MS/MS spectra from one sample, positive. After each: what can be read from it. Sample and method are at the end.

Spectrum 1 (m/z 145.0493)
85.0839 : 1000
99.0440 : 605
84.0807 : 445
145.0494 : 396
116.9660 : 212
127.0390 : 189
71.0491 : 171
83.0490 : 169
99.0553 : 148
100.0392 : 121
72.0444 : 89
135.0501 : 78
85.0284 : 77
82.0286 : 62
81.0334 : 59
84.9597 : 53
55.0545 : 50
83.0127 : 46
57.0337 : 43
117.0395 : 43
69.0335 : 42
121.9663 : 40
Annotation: Losses from the precursor: H2O to 127.0390, CH2O2 to 99.0440, C2H2O3 to 71.0491. By mass alone: 127.0390 C6H7O3+, 100.0392 C4H6NO2+, 99.0553 C4H7N2O+, 99.0440 C5H7O2+, 85.0284 C4H5O2+, 83.0490 C5H7O+, 82.0286 C4H4NO+, 81.0334 C5H5O+, 72.0444 C3H6NO+, 71.0491 C4H7O+. No confident formula. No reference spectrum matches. RT 2.4 min.

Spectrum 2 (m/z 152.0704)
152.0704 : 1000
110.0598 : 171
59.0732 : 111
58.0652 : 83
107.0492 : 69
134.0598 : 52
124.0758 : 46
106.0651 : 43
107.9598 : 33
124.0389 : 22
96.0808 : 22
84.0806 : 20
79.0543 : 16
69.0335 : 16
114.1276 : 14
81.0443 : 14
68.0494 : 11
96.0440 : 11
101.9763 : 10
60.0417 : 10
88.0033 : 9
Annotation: Ion formula C8H10NO2+; adduct and structure open. This scan alone may not settle the call. Confidence 0.98. RT 2.5 min.
Annotated peaks: m/z 152.0704 C8H10NO2+ (precursor); m/z 134.0598 C8H8NO+ (loss of H2O); m/z 124.0758 C7H10NO+ (loss of CO); m/z 124.0389 C6H6NO2+ (loss of C2H4); m/z 110.0598 C6H8NO+ (loss of C2H2O); m/z 107.0492 C7H7O+ (loss of CH3NO); m/z 106.0651 C7H8N+ (loss of CH2O2); m/z 96.0808 C6H10N+ (loss of C2O2); m/z 96.0440 C5H6NO+ (loss of C3H4O); m/z 79.0543 C6H7+ (loss of C2H3NO2); m/z 69.0335 C4H5O+ (loss of C4H5NO); m/z 68.0494 C4H6N+ (loss of C4H4O2)

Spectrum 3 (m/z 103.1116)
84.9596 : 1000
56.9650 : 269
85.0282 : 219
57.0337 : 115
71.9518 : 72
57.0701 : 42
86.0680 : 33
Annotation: C6H15O+; most likely C6H14O as [M+H]+. No structure assigned. Some main peaks are unassigned, so the spectrum may be mixed. RT 2.5 min.

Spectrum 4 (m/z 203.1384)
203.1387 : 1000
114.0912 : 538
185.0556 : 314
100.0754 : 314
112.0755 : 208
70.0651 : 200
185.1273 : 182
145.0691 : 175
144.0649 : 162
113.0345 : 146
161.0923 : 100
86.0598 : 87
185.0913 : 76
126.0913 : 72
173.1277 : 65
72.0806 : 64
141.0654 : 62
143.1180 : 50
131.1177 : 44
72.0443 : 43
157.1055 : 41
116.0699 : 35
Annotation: C9H19N2O3+; most likely C9H18N2O3 as [M+H]+. No structure assigned. Confidence 0.84. RT 2.5 min.
Ranked candidates for C9H18N2O3 [M+H]+: CC(=O)NCCCCNC(C)C(=O)O, p=16%; CC(=O)NCCCCNC(=O)CCO (in silico), p=13%; something else, p=71%
Annotated peaks: m/z 203.1387 C9H19N2O3+ (precursor); m/z 185.1273 C9H17N2O2+ (loss of H2O); m/z 173.1277 C8H17N2O2+ (loss of CH2O); m/z 161.0923 C6H13N2O3+ (loss of C3H6); m/z 144.0649 C6H10NO3+ (loss of C3H9N); m/z 143.1180 C7H15N2O+ (loss of C2H4O2); m/z 141.0654 C6H9N2O2+ (loss of C3H10O); m/z 131.1177 C6H15N2O+ (loss of C3H4O2); m/z 126.0913 C7H12NO+ (loss of C2H7NO2); m/z 116.0699 C5H10NO2+ (loss of C4H9NO); m/z 114.0912 C6H12NO+ (loss of C3H7NO2); m/z 112.0755 C6H10NO+ (loss of C3H9NO2); m/z 100.0754 C5H10NO+ (loss of C4H9NO2); m/z 86.0598 C4H8NO+ (loss of C5H11NO2); m/z 72.0806 C4H10N+ (loss of C5H9NO3); m/z 72.0443 C3H6NO+ (loss of C6H13NO2); m/z 70.0651 C4H8N+ (loss of C5H11NO3)

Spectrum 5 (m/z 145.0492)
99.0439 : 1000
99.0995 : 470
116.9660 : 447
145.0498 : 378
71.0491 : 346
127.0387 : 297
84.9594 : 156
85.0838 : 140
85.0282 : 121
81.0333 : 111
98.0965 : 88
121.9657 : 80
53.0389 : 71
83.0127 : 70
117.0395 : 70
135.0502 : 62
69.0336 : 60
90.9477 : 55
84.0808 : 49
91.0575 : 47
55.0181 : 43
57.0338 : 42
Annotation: Ion formula C6H9O4+; adduct and structure open. This scan alone may not settle the call. Confidence 0.98. RT 2.5 min.
Annotated peaks: m/z 145.0498 C6H9O4+ (precursor); m/z 127.0387 C6H7O3+ (loss of H2O); m/z 99.0439 C5H7O2+ (loss of CH2O2); m/z 85.0282 C4H5O2+ (loss of C2H4O2); m/z 83.0127 C4H3O2+ (loss of C2H6O2); m/z 81.0333 C5H5O+ (loss of CH2O2 + H2O); m/z 71.0491 C4H7O+ (loss of C2H2O3); m/z 69.0336 C4H5O+ (loss of C2H4O3); m/z 57.0338 C3H5O+ (loss of C3H4O3); m/z 55.0181 C3H3O+ (loss of C3H6O3); m/z 53.0389 C4H5+ (loss of C2H4O4)

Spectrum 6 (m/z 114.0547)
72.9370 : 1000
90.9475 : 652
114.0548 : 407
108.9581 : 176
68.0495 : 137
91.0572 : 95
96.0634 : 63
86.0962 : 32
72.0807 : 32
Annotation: Ion formula C5H8NO2+; adduct and structure open. This scan alone may not settle the call. Some main peaks are unassigned, so the spectrum may be mixed. RT 2.6 min.

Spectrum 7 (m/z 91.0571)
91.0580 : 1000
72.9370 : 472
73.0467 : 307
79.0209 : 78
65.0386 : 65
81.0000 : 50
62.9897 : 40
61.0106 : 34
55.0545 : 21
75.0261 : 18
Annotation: Losses from the precursor: H2O to 73.0467. No confident formula. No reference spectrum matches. RT 2.6 min.

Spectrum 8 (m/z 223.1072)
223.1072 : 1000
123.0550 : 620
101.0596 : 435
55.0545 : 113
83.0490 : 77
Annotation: [M]+ of C11H15N2O3; a weak lead is 5-(3-carbamoylpyridin-1-ium-1-yl)pentanoic acid, NC(=O)c1ccc[n+](CCCCC(=O)O)c1 or something close to it. Confidence 0.52. RT 2.8 min.
Ranked candidates for C11H15N2O3 [M]+: 5-(3-carbamoylpyridin-1-ium-1-yl)pentanoic acid, NC(=O)c1ccc[n+](CCCCC(=O)O)c1, p=48%; 5-(4-carbamoylpyridin-1-ium-1-yl)pentanoic acid, NC(=O)c1cc[n+](CCCCC(=O)O)cc1, p=12%; something else, p=40%
Annotated peaks: m/z 223.1072 C11H15N2O3+ (precursor); m/z 123.0550 C6H7N2O+ (loss of C5H8O2); m/z 101.0596 C5H9O2+ (loss of C6H6N2O); m/z 83.0490 C5H7O+ (loss of C6H8N2O2); m/z 55.0545 C4H7+ (loss of C7H8N2O3)

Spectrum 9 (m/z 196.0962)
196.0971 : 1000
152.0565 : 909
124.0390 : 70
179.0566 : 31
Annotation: Ion formula C10H14NO3+; adduct and structure open. This scan alone may not settle the call. RT 2.8 min.

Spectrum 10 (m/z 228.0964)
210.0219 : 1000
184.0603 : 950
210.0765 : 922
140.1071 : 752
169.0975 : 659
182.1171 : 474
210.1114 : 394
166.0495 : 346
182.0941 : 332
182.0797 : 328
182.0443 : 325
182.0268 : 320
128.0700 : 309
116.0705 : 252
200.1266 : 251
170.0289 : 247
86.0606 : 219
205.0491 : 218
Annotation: Tentative composition C9H14N3O4+. This scan alone may not settle the call. RT 2.9 min.

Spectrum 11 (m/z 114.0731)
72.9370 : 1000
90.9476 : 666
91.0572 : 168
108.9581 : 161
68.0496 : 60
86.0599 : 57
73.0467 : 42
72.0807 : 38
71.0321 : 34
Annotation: No confident formula. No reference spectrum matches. RT 2.9 min.

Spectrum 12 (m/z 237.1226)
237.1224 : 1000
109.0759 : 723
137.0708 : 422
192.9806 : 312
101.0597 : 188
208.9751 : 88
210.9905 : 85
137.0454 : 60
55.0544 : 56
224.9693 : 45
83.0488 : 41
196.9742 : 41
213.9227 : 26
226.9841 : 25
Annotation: By mass alone: 137.0708 C7H9N2O+, 109.0759 C6H9N2+, 101.0597 C5H9O2+, 83.0488 C5H7O+, 55.0544 C4H7+. No confident formula. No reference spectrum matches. RT 2.9 min.

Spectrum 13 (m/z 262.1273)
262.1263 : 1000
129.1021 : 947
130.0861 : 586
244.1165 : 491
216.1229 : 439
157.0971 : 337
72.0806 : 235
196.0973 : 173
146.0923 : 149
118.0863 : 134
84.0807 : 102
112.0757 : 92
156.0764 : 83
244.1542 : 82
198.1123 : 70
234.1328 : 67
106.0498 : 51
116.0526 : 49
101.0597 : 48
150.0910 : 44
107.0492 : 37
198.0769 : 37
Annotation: Losses from the precursor: H2O to 244.1165, CH2O2 to 216.1229, C5H8O4 to 130.0861. By mass alone: 157.0971 C7H13N2O2+, 156.0764 C6H10N3O2+, 146.0923 C5H12N3O2+, 130.0861 C6H12NO2+, 129.1021 C6H13N2O+, 118.0863 C5H12NO2+, 112.0757 C6H10NO+, 106.0498 C3H8NO3+, 101.0597 C5H9O2+, 84.0807 C5H10N+, 72.0806 C4H10N+. No confident formula. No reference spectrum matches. RT 2.9 min.

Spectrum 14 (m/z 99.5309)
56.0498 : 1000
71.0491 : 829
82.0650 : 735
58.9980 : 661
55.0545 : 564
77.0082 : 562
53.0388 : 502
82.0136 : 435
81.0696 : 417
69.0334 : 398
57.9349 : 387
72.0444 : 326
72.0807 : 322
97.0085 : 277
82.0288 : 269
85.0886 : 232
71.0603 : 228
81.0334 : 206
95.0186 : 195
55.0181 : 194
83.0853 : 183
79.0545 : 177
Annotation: No confident formula. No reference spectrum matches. RT 2.9 min.

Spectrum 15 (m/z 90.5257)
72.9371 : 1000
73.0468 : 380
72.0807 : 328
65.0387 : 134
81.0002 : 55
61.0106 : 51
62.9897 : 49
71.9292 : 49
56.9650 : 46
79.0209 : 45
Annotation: No confident formula. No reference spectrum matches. RT 3.0 min.

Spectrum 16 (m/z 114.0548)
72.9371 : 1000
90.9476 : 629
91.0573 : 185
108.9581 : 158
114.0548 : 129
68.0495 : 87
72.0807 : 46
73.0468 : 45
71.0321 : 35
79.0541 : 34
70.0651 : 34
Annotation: Ion formula C5H8NO2+; adduct and structure open. This scan alone may not settle the call. Some main peaks are unassigned, so the spectrum may be mixed. RT 3.0 min.

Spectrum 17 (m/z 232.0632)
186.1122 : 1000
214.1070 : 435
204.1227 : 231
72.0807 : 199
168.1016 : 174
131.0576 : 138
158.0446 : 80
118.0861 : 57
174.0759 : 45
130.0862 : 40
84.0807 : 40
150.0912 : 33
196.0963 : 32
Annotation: Tentative composition C9H14NO4S+. Another ion of the same compound would help confirm this. Some main peaks are unassigned, so the spectrum may be mixed. RT 3.0 min.

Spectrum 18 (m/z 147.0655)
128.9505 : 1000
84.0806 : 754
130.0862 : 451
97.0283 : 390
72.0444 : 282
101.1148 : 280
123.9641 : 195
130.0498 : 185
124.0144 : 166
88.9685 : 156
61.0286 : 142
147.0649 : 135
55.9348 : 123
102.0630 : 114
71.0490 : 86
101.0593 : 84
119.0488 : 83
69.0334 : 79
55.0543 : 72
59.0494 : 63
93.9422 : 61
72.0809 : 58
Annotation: By mass alone: 101.0593 C5H9O2+, 84.0806 C5H10N+, 72.0444 C3H6NO+, 71.0490 C4H7O+, 69.0334 C4H5O+, 61.0286 C2H5O2+, 59.0494 C3H7O+, 55.0543 C4H7+. No confident formula. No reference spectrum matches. RT 3.0 min.

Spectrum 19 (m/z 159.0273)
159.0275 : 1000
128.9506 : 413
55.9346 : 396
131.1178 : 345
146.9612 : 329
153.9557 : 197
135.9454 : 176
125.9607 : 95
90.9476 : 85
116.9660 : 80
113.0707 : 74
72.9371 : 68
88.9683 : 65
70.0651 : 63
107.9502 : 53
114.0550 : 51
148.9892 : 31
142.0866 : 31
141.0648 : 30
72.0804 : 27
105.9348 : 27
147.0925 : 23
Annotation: Likely inorganic or metal-containing ion. Confidence 0.80. RT 3.0 min.

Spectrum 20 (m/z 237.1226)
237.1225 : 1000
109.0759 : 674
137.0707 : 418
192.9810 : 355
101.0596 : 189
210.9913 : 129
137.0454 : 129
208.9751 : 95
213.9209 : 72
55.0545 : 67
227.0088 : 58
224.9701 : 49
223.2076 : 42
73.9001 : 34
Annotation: By mass alone: 137.0707 C7H9N2O+, 109.0759 C6H9N2+, 101.0596 C5H9O2+, 55.0545 C4H7+. No confident formula. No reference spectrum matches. RT 3.0 min.

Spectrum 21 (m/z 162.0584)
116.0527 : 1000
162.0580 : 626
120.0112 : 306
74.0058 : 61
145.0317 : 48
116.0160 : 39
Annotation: [M+H]+ of C6H11NO2S; best candidate, uncertain: S-allyl-L-cysteine, C=CCSCC(N)C(=O)O. Confidence 0.58. RT 3.0 min.
Ranked candidates for C6H11NO2S [M+H]+: S-allyl-L-cysteine, C=CCSCC(N)C(=O)O, p=58%; 6-methylthiomorpholine-3-carboxylic acid, CC1CNC(C(=O)O)CS1, p=5%; 5-methylthiomorpholine-3-carboxylic acid, CC1CSCC(C(=O)O)N1, p=3%; something else, p=34%
Annotated peaks: m/z 162.0580 C6H12NO2S+ (precursor); m/z 145.0317 C6H9O2S+ (loss of NH3); m/z 120.0112 C3H6NO2S+ (loss of C3H6); m/z 116.0527 C5H10NS+ (loss of CH2O2); m/z 74.0058 C2H4NS+ (loss of C4H8O2)

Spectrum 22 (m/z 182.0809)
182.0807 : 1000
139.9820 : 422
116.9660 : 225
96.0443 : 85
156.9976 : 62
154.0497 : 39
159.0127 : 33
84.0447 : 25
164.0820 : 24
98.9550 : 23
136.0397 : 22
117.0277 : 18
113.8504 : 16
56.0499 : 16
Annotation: Ion formula C9H12NO3+; adduct and structure open. This scan alone may not settle the call. RT 3.1 min.

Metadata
Sample origin: Homo sapiens
Method: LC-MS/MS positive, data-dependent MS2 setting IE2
Material: stool
Treatment: vegan diet
Extract: wet
Study: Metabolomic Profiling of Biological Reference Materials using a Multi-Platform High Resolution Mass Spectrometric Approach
Tags: Metabolomics, Biofluid
